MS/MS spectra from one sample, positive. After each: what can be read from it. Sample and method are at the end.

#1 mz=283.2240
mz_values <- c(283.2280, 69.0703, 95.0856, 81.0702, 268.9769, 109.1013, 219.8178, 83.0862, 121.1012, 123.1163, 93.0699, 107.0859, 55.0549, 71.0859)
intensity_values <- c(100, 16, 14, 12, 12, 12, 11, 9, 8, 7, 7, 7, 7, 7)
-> Small ions: 81.0702 C6H9+, 71.0859 C5H11+, 69.0703 C5H9+. RT = 602 s

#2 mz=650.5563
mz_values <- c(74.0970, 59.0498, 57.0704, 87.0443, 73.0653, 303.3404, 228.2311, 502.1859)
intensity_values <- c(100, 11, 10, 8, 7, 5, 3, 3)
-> Small ions: 87.0443 C4H7O2+, 73.0653 C4H9O+. RT = 676 s

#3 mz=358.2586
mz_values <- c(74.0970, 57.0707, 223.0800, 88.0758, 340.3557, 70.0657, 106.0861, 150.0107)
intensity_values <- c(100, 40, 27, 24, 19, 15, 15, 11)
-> Best ion formula, uncertain: C19H36NO5+. RT = 577 s.
Peak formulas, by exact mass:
m/z 57.0707 C4H9+
m/z 70.0657 C4H8N+
m/z 74.0970 C4H12N+
m/z 88.0758 C4H10NO+
m/z 106.0861 C4H12NO2+

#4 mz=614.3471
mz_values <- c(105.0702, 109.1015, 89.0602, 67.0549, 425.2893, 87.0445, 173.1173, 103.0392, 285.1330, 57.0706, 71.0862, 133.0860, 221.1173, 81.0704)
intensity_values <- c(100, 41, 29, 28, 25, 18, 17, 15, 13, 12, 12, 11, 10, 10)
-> Small ions: 173.1173 C9H17O3+, 133.0860 C6H13O3+, 109.1015 C8H13+, 105.0702 C8H9+, 103.0392 C4H7O3+, 89.0602 C4H9O2+, 87.0445 C4H7O2+, 81.0704 C6H9+. RT = 630 s

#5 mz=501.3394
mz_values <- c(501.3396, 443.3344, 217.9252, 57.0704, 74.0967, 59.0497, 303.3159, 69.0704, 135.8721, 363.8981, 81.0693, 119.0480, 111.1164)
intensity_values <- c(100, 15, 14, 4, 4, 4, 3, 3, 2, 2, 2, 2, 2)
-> Tentatively CCCCCCCCCCCCCOCCOCCOCCOCCOCCOCC(=O)O or a related isomer (C25H50O8, [M+Na]+). Class: Carboxylic acids and derivatives. Another ion of the same compound would help confirm this. RT = 626 s.
Peak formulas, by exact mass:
m/z 57.0704 C4H9+
m/z 59.0497 C3H7O+
m/z 69.0704 C5H9+
m/z 81.0693 C6H9+
m/z 111.1164 C8H15+
m/z 443.3344 C23H48NaO6+ (loss of C2H2O2)
m/z 501.3396 C25H50NaO8+ (precursor)

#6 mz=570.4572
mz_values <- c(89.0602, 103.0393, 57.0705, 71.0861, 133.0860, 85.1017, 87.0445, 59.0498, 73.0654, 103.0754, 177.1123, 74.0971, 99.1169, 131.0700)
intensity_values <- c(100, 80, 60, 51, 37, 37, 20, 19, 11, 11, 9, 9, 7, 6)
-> Tentatively CCCCCCCCCCCCCOCCOCCOCCOCCOCCOCCOCCOCCO or a related isomer (C29H60O9, [M+NH4]+). Class: Organooxygen compounds. RT = 626 s.
Peak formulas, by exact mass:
m/z 57.0705 C4H9+
m/z 59.0498 C3H7O+
m/z 71.0861 C5H11+
m/z 73.0654 C4H9O+
m/z 85.1017 C6H13+
m/z 87.0445 C4H7O2+
m/z 89.0602 C4H9O2+
m/z 99.1169 C7H15+
m/z 103.0393 C4H7O3+
m/z 103.0754 C5H11O2+
m/z 131.0700 C6H11O3+
m/z 133.0860 C6H13O3+
m/z 177.1123 C8H17O4+
Ranked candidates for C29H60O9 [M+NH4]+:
51% CCCCCCCCCCCCCOCCOCCOCCOCCOCCOCCOCCOCCO
5% CC(C)CCCCCCCCCCOCCOCCOCCOCCOCCOCCOCCOCCO
4% CCCCCCCCCCCC(C)OCCOCCOCCOCCOCCOCCOCCOCCO
40% not listed

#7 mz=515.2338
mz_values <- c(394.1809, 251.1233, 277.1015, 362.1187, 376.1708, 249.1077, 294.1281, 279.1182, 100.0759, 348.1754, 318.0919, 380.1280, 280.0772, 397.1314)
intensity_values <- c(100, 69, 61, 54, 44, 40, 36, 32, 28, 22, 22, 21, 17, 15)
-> Small ions: 100.0759 C5H10NO+. RT = 590 s

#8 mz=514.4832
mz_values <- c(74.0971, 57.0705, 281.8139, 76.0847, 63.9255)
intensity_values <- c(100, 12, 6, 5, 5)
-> Best ion formula, uncertain: C31H64NO4+. Class: Glycerolipids. RT = 744 s.
Peak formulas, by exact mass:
m/z 57.0705 C4H9+
m/z 74.0971 C4H12N+

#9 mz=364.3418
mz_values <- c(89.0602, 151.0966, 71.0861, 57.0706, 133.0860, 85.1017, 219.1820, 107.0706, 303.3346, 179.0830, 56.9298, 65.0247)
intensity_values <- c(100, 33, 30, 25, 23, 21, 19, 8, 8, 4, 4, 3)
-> Tentatively 2-[2-(2-tetradecoxyethoxy)ethoxy]ethanol, CCCCCCCCCCCCCCOCCOCCOCCO or a related isomer (C20H42O4, [M+NH4]+). Class: Organooxygen compounds. RT = 658 s.
Peak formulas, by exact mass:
m/z 57.0706 C4H9+
m/z 71.0861 C5H11+
m/z 85.1017 C6H13+
m/z 107.0706 C4H11O3+
m/z 151.0966 C6H15O4+
Ranked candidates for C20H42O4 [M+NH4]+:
62% 2-[2-(2-tetradecoxyethoxy)ethoxy]ethanol, CCCCCCCCCCCCCCOCCOCCOCCO
38% not listed

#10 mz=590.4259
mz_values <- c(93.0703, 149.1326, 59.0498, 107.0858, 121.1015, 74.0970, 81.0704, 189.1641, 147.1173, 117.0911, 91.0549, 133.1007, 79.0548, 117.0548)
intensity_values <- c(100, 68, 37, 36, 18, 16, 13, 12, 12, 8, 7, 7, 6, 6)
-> Small ions: 149.1326 C11H17+, 147.1173 C11H15+, 121.1015 C9H13+, 117.0911 C6H13O2+, 117.0548 C5H9O3+, 107.0858 C8H11+, 93.0703 C7H9+, 81.0704 C6H9+. RT = 647 s

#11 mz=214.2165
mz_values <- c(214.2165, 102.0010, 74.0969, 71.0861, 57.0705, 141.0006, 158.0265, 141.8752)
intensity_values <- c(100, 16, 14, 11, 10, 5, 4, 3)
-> C13H28NO+; most likely C13H27NO as [M+H]+. No structure assigned. RT = 596 s.
Peak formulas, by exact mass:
m/z 57.0705 C4H9+
m/z 71.0861 C5H11+
m/z 74.0969 C4H12N+
m/z 214.2165 C13H28NO+ (precursor)

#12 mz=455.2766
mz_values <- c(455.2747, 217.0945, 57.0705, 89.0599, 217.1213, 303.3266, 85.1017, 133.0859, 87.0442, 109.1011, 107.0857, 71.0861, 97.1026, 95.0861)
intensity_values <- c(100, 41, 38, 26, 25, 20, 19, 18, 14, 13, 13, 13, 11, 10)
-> Small ions: 133.0859 C6H13O3+, 109.1011 C8H13+, 107.0857 C8H11+, 89.0599 C4H9O2+, 87.0442 C4H7O2+, 85.1017 C6H13+. RT = 624 s

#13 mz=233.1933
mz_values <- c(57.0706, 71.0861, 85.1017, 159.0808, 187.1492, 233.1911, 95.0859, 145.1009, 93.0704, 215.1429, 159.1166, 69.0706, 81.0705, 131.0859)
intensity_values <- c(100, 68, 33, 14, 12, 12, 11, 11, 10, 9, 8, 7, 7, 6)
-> C13H29OS+; most likely C13H28OS as [M+H]+. No structure assigned. RT = 583 s.
Peak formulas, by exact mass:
m/z 57.0706 C4H9+
m/z 69.0706 C5H9+
m/z 71.0861 C5H11+
m/z 81.0705 C6H9+
m/z 85.1017 C6H13+
m/z 95.0859 C7H11+
m/z 233.1911 C13H29OS+ (precursor)
Ranked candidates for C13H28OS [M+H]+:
47% 1-methylsulfinyldodecane, CCCCCCCCCCCCS(C)=O
53% not listed

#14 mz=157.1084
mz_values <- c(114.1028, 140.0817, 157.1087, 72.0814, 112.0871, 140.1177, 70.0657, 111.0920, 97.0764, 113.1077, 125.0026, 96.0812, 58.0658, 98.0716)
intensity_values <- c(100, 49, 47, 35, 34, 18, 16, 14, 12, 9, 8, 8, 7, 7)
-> C6H13N4O+; most likely C6H12N4O as [M+H]+. No structure assigned. RT = 873 s.
Peak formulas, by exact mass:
m/z 58.0658 C3H8N+ (loss of C3H5N3O)
m/z 70.0657 C4H8N+ (loss of C2H5N3O)
m/z 72.0814 C4H10N+ (loss of C2H3N3O)
m/z 97.0764 C5H9N2+ (loss of CH4N2O)
m/z 98.0716 C4H8N3+ (loss of C2H5NO)
m/z 112.0871 C5H10N3+ (loss of CH3NO)
m/z 114.1028 C5H12N3+ (loss of HNCO)
m/z 140.0817 C6H10N3O+ (loss of NH3)
m/z 157.1087 C6H13N4O+ (precursor)

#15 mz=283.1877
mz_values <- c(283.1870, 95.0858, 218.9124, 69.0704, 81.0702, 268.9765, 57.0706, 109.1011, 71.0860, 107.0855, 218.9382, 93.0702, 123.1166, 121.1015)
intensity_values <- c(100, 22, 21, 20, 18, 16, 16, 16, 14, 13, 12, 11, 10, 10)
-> C14H28NaO4+; most likely C14H28O4 as [M+Na]+. No structure assigned. Another ion of the same compound would help confirm this. RT = 591 s.
Peak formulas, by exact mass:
m/z 57.0706 C4H9+
m/z 69.0704 C5H9+
m/z 71.0860 C5H11+
m/z 81.0702 C6H9+
m/z 93.0702 C7H9+
m/z 95.0858 C7H11+
m/z 107.0855 C8H11+
m/z 109.1011 C8H13+
m/z 121.1015 C9H13+
m/z 123.1166 C9H15+
m/z 283.1870 C14H28NaO4+ (precursor)

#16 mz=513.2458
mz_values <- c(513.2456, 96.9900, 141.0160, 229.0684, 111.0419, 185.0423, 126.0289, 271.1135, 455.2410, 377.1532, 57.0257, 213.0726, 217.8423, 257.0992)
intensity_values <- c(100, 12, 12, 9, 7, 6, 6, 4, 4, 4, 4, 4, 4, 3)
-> C27H38NaO8+; most likely C27H38O8 as [M+Na]+. No structure assigned. RT = 601 s.
Peak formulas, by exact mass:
m/z 96.9900 C2H2NaO3+
m/z 111.0419 C4H8NaO2+
m/z 141.0160 C4H6NaO4+
m/z 185.0423 C6H10NaO5+
m/z 213.0726 C8H14NaO5+
m/z 229.0684 C8H14NaO6+
m/z 257.0992 C10H18NaO6+
m/z 455.2410 C25H36NaO6+ (loss of C2H2O2)
m/z 513.2456 C27H38NaO8+ (precursor)

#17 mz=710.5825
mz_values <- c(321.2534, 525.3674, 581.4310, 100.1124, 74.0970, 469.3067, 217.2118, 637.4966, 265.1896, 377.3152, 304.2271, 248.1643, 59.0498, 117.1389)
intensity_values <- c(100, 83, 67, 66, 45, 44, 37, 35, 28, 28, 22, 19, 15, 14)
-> Small ions: 117.1389 C6H17N2+, 100.1124 C6H14N+. RT = 636 s

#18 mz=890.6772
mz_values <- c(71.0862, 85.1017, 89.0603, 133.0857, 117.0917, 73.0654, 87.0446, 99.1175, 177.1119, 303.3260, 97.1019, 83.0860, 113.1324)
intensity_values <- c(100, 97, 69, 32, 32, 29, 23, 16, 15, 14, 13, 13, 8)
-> C45H96NO15+; most likely C45H92O15 as [M+NH4]+. No structure assigned. Class: Organooxygen compounds. RT = 648 s.
Peak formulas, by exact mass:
m/z 71.0862 C5H11+
m/z 73.0654 C4H9O+
m/z 83.0860 C6H11+
m/z 85.1017 C6H13+
m/z 87.0446 C4H7O2+
m/z 89.0603 C4H9O2+
m/z 97.1019 C7H13+
m/z 99.1175 C7H15+
m/z 113.1324 C8H17+
m/z 117.0917 C6H13O2+
m/z 133.0857 C6H13O3+
m/z 177.1119 C8H17O4+
Ranked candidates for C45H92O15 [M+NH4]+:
9% CCCCCCCCCCCCOCC(C)OCC(C)OCC(C)OCC(C)OCC(C)OCCOCCOCCOCCOCCOCCOCCOCCOCCO (in silico)
4% CCCCCCCCCCCCOCC(C)OCC(C)OCC(C)OCCOCCOCCOCCOCCOCCOCCOCCOCCOCCOCCOCC (in silico)
87% not listed

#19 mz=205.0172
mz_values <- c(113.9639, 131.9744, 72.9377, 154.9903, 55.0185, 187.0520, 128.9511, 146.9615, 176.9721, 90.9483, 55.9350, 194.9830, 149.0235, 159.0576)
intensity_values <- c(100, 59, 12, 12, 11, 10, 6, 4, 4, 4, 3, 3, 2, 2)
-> Likely inorganic or metal-containing ion. RT = 840 s

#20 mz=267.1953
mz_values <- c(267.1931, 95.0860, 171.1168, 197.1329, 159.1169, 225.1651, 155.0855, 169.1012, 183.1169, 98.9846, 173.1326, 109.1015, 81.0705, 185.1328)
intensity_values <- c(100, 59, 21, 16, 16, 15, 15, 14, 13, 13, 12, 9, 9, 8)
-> Small ions: 109.1015 C8H13+, 95.0860 C7H11+. Ranked ion formulas (unconfirmed): C16H27O3+, score 0.26. RT = 595 s

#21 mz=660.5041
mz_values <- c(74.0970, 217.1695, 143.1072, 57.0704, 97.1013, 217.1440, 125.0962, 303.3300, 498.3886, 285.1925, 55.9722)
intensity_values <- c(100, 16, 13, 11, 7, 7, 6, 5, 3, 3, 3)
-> Small ions: 143.1072 C8H15O2+, 125.0962 C8H13O+, 97.1013 C7H13+, 57.0704 C4H9+. RT = 652 s

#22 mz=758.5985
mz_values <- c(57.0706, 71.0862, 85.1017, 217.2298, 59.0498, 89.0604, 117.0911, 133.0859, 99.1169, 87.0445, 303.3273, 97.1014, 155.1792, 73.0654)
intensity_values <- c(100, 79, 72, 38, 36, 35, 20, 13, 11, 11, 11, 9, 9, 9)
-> C39H84NO12+; most likely C39H80O12 as [M+NH4]+. No structure assigned. Class: Organooxygen compounds. RT = 655 s.
Peak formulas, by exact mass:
m/z 57.0706 C4H9+
m/z 59.0498 C3H7O+
m/z 71.0862 C5H11+
m/z 73.0654 C4H9O+
m/z 85.1017 C6H13+
m/z 87.0445 C4H7O2+
m/z 89.0604 C4H9O2+
m/z 97.1014 C7H13+
m/z 99.1169 C7H15+
m/z 117.0911 C6H13O2+
m/z 133.0859 C6H13O3+
m/z 155.1792 C11H23+
Ranked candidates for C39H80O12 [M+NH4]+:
49% CCCCCCCCCCCCOCC(C)OCC(C)OCC(C)OCC(C)OCC(C)OCCOCCOCCOCCOCCOCCO
51% not listed

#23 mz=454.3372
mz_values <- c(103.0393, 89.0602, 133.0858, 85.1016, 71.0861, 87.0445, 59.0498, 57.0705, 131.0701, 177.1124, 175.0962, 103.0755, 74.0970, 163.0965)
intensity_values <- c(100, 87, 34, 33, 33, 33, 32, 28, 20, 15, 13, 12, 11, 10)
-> Tentatively CCCCCCCCCCOCCOCCOCCOCCOCCOCC(=O)O or a related isomer (C22H44O8, [M+NH4]+). Class: Carboxylic acids and derivatives. RT = 596 s.
Peak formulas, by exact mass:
m/z 57.0705 C4H9+
m/z 59.0498 C3H7O+
m/z 71.0861 C5H11+
m/z 85.1016 C6H13+
m/z 87.0445 C4H7O2+
m/z 89.0602 C4H9O2+
m/z 103.0393 C4H7O3+
m/z 103.0755 C5H11O2+
m/z 131.0701 C6H11O3+
m/z 133.0858 C6H13O3+
m/z 163.0965 C7H15O4+
m/z 175.0962 C8H15O4+
m/z 177.1124 C8H17O4+
Ranked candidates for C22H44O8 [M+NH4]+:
54% CCCCCCCCCCOCCOCCOCCOCCOCCOCC(=O)O
46% not listed

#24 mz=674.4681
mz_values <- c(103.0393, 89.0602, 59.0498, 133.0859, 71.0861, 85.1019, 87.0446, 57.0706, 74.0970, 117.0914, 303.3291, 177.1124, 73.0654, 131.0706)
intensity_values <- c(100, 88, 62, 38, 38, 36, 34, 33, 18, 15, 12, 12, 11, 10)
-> Tentatively CCCCCCCCCCOCCOCCOCCOCCOCCOCCOCCOCCOCCOCCOCC(=O)O or a related isomer (C32H64O13, [M+NH4]+). RT = 593 s.
Peak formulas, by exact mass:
m/z 57.0706 C4H9+
m/z 59.0498 C3H7O+
m/z 71.0861 C5H11+
m/z 73.0654 C4H9O+
m/z 85.1019 C6H13+
m/z 87.0446 C4H7O2+
m/z 89.0602 C4H9O2+
m/z 103.0393 C4H7O3+
m/z 117.0914 C6H13O2+
m/z 131.0706 C6H11O3+
m/z 133.0859 C6H13O3+
m/z 177.1124 C8H17O4+
Ranked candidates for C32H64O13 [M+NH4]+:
62% CCCCCCCCCCOCCOCCOCCOCCOCCOCCOCCOCCOCCOCCOCC(=O)O
38% not listed

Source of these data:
Source given for the study: environmental samples
Acquired on: Q Exactive HF
Preparation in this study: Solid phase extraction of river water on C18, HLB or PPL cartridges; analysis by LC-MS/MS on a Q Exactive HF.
Run details: material: river water dissolved organic matter; extract: C18 solid phase extraction
Study: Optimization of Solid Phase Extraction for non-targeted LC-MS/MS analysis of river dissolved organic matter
Keywords: DOM, River, Non-targeted metabolomics, SPE, LC-MS/MS
Accession: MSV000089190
